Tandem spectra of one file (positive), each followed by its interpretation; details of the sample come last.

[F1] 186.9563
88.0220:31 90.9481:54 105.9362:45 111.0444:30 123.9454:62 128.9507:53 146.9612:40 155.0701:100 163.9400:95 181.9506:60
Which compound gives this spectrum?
Reads as inorganic or metal-containing ion. Eluted at 1.2 min.

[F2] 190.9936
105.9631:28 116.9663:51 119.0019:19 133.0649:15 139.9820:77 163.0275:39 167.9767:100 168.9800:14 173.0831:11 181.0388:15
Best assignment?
Reads as inorganic or metal-containing ion. Eluted at 1.0 min.

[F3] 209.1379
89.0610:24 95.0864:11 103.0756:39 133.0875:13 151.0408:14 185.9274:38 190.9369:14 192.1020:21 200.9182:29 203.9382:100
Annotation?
Composition C9H21O5+; not identified further. Much of the strong signal is not assigned to this ion. Eluted at 1.3 min.

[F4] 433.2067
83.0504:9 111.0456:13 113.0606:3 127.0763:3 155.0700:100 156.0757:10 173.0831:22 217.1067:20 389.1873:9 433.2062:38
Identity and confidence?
Tentatively 1,4,7,14,17,20-hexaoxacyclohexacosane-8,13,21,26-tetrone, O=C1CCCCC(=O)OCCOCCOC(=O)CCCCC(=O)OCCOCCO1 (C20H32O10, [M+H]+). Class: Carboxylic acids and derivatives. Eluted at 1.3 min.
Ranked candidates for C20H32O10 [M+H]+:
66% 1,4,7,14,17,20-hexaoxacyclohexacosane-8,13,21,26-tetrone, O=C1CCCCC(=O)OCCOCCOC(=O)CCCCC(=O)OCCOCCO1
34% something else
Peaks:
433.2062 precursor
217.1067 C10H17O5+
173.0831 C8H13O4+
155.0700 C8H11O3+
111.0456 C6H7O2+
83.0504 C5H7O+

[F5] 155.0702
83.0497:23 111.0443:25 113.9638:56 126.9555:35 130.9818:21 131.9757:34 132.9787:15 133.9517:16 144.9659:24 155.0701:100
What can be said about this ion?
Composition C8H11O3+; not identified further. May be an in-source fragment. Much of the strong signal is not assigned to this ion. Eluted at 0.7 min.

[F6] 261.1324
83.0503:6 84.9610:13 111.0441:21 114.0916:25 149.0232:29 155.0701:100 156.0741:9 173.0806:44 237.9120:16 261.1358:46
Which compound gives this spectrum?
Likely magnesium adduct ion: MgC12H19N3O2+. Eluted at 1.2 min.

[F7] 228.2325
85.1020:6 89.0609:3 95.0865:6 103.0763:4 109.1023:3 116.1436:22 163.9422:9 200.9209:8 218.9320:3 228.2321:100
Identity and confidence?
C14H30NO+; most likely C14H29NO as [M+H]+. No structure assigned. Eluted at 1.7 min.
Ranked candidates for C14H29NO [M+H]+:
39% Tetradecanamide, CCCCCCCCCCCCCC(N)=O
4% [4-[3,3-dimethylbutyl(methyl)amino]cyclohexyl]methanol, CN(CCC(C)(C)C)C1CCC(CO)CC1
57% something else
Peaks:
228.2321 precursor
116.1436 C7H18N+ (loss of C7H12O)
109.1023 C8H13+ (loss of C6H17NO)
95.0865 C7H11+ (loss of C7H19NO)
85.1020 C6H13+ (loss of C8H17NO)

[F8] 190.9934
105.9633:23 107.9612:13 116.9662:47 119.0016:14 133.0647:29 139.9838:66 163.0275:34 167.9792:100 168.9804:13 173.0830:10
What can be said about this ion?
Reads as inorganic or metal-containing ion. Eluted at 1.6 min.

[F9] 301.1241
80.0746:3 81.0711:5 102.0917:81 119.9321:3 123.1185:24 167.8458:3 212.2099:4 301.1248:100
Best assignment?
C13H18N4NaO3+; most likely C13H18N4O3 as [M+Na]+. No structure assigned. Another ion of the same compound would help confirm this. Eluted at 1.0 min.
Peaks:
301.1248 precursor
123.1185 C9H15+ (loss of C4H3N4NaO3)
102.0917 C5H12NO+ (loss of C8H6N3NaO2)
81.0711 C6H9+

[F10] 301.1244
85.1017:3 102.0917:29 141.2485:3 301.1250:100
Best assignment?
C13H18N4NaO3+; most likely C13H18N4O3 as [M+Na]+. No structure assigned. Another ion of the same compound would help confirm this. Eluted at 1.0 min.
Peaks:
301.1250 precursor
102.0917 C5H12NO+ (loss of C8H6N3NaO2)
85.1017 C6H13+

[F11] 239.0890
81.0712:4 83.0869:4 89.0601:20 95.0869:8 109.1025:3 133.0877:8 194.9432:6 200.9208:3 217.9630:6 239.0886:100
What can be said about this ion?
Tentatively Lactone G (AA-DEG), O=C1CCCCC(=O)OCCOCCO1 (C10H16O5, [M+Na]+). Another ion of the same compound would help confirm this. Eluted at 0.9 min.
Peaks:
239.0886 precursor
133.0877 C6H13O3+ (loss of C4H3NaO2)
109.1025 C8H13+ (loss of C2H3NaO5)
95.0869 C7H11+ (loss of C3H5NaO5)
89.0601 C4H9O2+ (loss of C6H7NaO3)
83.0869 C6H11+ (loss of C4H5NaO5)
81.0712 C6H9+ (loss of C4H7NaO5)

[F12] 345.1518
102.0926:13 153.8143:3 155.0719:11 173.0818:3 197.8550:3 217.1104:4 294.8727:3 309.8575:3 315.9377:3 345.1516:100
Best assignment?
Best ion formula, uncertain: C14H26NaO8+. Another ion of the same compound would help confirm this. Eluted at 0.9 min.

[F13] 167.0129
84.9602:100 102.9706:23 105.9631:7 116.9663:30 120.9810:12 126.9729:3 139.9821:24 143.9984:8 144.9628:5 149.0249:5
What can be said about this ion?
Reads as inorganic or metal-containing ion. Eluted at 1.7 min.

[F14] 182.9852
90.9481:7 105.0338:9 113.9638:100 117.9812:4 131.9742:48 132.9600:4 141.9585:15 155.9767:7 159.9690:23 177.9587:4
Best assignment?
Reads as inorganic or metal-containing ion. Eluted at 1.8 min.

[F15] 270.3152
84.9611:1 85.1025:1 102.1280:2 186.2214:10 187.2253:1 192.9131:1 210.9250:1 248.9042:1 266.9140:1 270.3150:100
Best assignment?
Best ion formula, uncertain: C18H40N+. Class: Organonitrogen compounds. This scan alone may not settle the call. Eluted at 0.7 min.
Peaks:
270.3150 precursor
186.2214 C12H28N+ (loss of C6H12)
102.1280 C6H16N+ (loss of C12H24)
85.1025 C6H13+ (loss of C12H27N)

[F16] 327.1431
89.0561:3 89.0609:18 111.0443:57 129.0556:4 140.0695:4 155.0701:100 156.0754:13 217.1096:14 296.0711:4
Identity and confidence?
Best ion formula, uncertain: C16H23O7+. Eluted at 1.6 min.
Peaks:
217.1096 C10H17O5+ (loss of C6H6O2)
155.0701 C8H11O3+ (loss of C8H12O4)
111.0443 C6H7O2+
89.0609 C4H9O2+

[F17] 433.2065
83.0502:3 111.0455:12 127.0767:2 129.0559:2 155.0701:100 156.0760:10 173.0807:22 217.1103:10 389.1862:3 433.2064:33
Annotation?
Tentatively 1,4,7,14,17,20-hexaoxacyclohexacosane-8,13,21,26-tetrone, O=C1CCCCC(=O)OCCOCCOC(=O)CCCCC(=O)OCCOCCO1 (C20H32O10, [M+H]+). Class: Carboxylic acids and derivatives. Eluted at 1.7 min.
Ranked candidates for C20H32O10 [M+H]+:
65% 1,4,7,14,17,20-hexaoxacyclohexacosane-8,13,21,26-tetrone, O=C1CCCCC(=O)OCCOCCOC(=O)CCCCC(=O)OCCOCCO1
35% something else
Peaks:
433.2064 precursor
173.0807 C8H13O4+
155.0701 C8H11O3+
111.0455 C6H7O2+

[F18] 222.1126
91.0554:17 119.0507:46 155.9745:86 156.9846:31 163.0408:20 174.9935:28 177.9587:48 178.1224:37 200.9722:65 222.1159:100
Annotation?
Precursor loses CO2 to 178.1224, C3H9N to 163.0408. Eluted at 1.3 min.

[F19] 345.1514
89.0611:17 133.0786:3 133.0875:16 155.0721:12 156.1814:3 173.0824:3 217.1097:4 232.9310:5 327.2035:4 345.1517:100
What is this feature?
Best ion formula, uncertain: C16H25O8+. This scan alone may not settle the call. Eluted at 1.8 min.
Peaks:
345.1517 precursor
217.1097 C10H17O5+ (loss of C6H8O3)
173.0824 C8H13O4+ (loss of C8H12O4)
155.0721 C8H11O3+ (loss of C8H14O5)
133.0875 C6H13O3+
89.0611 C4H9O2+

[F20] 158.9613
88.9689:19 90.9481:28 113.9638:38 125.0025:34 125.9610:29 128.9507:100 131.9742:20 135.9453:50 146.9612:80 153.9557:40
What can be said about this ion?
Reads as inorganic or metal-containing ion. Eluted at 1.8 min.

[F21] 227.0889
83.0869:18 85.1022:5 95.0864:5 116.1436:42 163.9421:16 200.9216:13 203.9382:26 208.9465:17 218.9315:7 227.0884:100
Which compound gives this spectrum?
Reads as inorganic or metal-containing ion. This scan alone may not settle the call. Eluted at 0.8 min.

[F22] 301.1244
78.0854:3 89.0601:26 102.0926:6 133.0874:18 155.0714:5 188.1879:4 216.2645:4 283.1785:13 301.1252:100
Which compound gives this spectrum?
C13H18N4NaO3+; most likely C13H18N4O3 as [M+Na]+. No structure assigned. Another ion of the same compound would help confirm this. Eluted at 1.5 min.
Peaks:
301.1252 precursor
155.0714 C8H11O3+ (loss of C5H7N4Na)
102.0926 C5H12NO+ (loss of C8H6N3NaO2)

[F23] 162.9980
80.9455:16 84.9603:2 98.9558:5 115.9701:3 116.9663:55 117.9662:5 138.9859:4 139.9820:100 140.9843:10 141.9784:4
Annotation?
Reads as inorganic or metal-containing ion. Eluted at 1.7 min.

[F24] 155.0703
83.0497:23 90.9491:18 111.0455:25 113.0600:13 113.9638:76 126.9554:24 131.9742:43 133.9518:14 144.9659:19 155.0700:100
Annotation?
Best ion formula, uncertain: C8H11O3+. This scan alone may not settle the call. Much of the strong signal is not assigned to this ion. Eluted at 1.5 min.

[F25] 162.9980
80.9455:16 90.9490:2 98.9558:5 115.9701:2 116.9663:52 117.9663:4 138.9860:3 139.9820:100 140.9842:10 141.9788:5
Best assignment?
Reads as inorganic or metal-containing ion. Eluted at 1.0 min.

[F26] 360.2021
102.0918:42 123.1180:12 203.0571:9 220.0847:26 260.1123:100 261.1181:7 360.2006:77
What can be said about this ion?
Best ion formula, uncertain: C17H30NO7+. This scan alone may not settle the call. Eluted at 0.9 min.
Peaks:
360.2006 precursor
260.1123 C11H18NO6+ (loss of C6H12O)
220.0847 C8H14NO6+ (loss of C9H16O)
203.0571 C8H11O6+ (loss of C9H19NO)
123.1180 C9H15+
102.0918 C5H12NO+

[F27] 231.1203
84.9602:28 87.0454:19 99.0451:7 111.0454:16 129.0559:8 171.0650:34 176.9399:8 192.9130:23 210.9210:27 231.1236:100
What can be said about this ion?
Best ion formula, uncertain: C9H20NaO5+. This scan alone may not settle the call. Eluted at 1.0 min.

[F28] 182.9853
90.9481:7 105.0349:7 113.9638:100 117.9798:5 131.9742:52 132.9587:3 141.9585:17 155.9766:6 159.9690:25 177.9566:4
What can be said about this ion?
Reads as inorganic or metal-containing ion. Eluted at 1.2 min.

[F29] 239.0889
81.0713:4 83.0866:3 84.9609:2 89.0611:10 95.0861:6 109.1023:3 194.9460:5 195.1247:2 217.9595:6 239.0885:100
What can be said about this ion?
Tentatively Lactone G (AA-DEG), O=C1CCCCC(=O)OCCOCCO1 (C10H16O5, [M+Na]+). Another ion of the same compound would help confirm this. Eluted at 1.8 min.
Peaks:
239.0885 precursor
109.1023 C8H13+ (loss of C2H3NaO5)
95.0861 C7H11+ (loss of C3H5NaO5)
89.0611 C4H9O2+ (loss of C6H7NaO3)
83.0866 C6H11+ (loss of C4H5NaO5)
81.0713 C6H9+ (loss of C4H7NaO5)

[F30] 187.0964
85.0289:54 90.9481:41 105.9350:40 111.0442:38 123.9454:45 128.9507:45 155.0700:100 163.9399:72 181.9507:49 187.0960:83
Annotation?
Best ion formula, uncertain: C9H15O4+. Much of the strong signal is not assigned to this ion. Eluted at 1.4 min.

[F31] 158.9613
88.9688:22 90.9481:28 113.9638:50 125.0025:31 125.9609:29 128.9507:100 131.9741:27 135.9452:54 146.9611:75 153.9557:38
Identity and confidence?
Reads as inorganic or metal-containing ion. Eluted at 1.4 min.

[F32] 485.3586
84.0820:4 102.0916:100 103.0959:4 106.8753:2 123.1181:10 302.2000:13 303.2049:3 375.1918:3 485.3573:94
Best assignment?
Likely CC1(C)CC(OC(=O)CCC(=O)OC2CC(C)(C)N(CCO)C(C)(C)C2)CC(C)(C)N1CCO (C26H48N2O6, [M+H]+). Class: Piperidines. Eluted at 1.5 min.
Ranked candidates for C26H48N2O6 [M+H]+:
72% CC1(C)CC(OC(=O)CCC(=O)OC2CC(C)(C)N(CCO)C(C)(C)C2)CC(C)(C)N1CCO
4% CCON1C(C)(C)CC(OC(=O)CCC(=O)OC2CC(C)(C)N(OCC)C(C)(C)C2)CC1(C)C
24% something else
Peaks:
485.3573 precursor
302.2000 C15H28NO5+ (loss of C11H21NO)
123.1181 C9H15+
102.0916 C5H12NO+

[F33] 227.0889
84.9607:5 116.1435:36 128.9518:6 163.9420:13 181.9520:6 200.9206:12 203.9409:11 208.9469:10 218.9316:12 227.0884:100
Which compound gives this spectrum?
Reads as inorganic or metal-containing ion. This scan alone may not settle the call. Eluted at 1.5 min.

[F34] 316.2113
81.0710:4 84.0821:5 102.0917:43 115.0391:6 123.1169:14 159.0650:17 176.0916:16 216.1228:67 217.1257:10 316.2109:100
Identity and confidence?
Tentatively COC(=O)CCC(=O)OCCN1C(C)(C)CC(O)CC1(C)C (C16H29NO5, [M+H]+). Eluted at 1.4 min.
Ranked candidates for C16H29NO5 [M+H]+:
64% COC(=O)CCC(=O)OCCN1C(C)(C)CC(O)CC1(C)C
6% C=C(CC(=O)OC)OOCCN1C(C)(C)CC(O)CC1(C)C
3% COC(=O)CCC(=O)OCCN1C(C)(C)CCC(O)C1(C)C
27% something else
Peaks:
316.2109 precursor
216.1228 C10H18NO4+ (loss of C6H12O)
176.0916 C7H14NO4+ (loss of C9H16O)
159.0650 C7H11O4+ (loss of C9H19NO)
123.1169 C9H15+ (loss of C7H15NO5)
115.0391 C5H7O3+
102.0917 C5H12NO+
84.0821 C5H10N+
81.0710 C6H9+

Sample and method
Source: Homo sapiens
Acquired on: Q Exactive
Preparation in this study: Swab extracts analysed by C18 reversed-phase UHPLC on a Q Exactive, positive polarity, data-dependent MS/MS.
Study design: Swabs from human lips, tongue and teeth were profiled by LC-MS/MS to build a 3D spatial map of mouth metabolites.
Material: mouth swab
Method: C18 RP-UHPLC, Q Exactive, positive mode
Project: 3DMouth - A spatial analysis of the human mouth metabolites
Tags: Human, Swab, Mouth, Teeth
Repository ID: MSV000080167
